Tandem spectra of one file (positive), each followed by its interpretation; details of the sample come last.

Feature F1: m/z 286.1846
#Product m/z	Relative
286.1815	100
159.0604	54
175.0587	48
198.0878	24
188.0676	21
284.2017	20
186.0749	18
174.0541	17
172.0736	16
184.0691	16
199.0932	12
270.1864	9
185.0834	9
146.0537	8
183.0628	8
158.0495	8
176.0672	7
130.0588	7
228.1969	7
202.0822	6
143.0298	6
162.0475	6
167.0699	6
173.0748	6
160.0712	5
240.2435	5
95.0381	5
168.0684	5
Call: Composition C18H24NO2+; not identified further. Some main peaks are unassigned, so the spectrum may be mixed. Observed at 4.1 min.

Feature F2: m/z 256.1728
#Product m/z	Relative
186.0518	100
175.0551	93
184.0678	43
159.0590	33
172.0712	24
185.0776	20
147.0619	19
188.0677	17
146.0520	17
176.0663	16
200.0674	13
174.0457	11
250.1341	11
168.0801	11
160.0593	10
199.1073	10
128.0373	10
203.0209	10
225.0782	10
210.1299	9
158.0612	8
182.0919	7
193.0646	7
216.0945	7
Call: Ion formula probably C17H22NO+. A better scan would help confirm this. Some main peaks are unassigned, so the spectrum may be mixed. Observed at 4.1 min.

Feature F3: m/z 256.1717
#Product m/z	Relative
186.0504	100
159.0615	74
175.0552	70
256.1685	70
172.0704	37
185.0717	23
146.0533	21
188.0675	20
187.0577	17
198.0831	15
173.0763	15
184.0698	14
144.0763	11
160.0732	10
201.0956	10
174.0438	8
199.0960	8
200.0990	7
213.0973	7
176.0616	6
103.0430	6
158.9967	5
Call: Ion formula probably C17H22NO+. A better scan would help confirm this. Some main peaks are unassigned, so the spectrum may be mixed. Observed at 4.1 min.

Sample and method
Organism: Pseudomonas aeruginosa
MS platform: microTOF LC
Extract: ethyl acetate/methanol
Strain: PA14
Genotype: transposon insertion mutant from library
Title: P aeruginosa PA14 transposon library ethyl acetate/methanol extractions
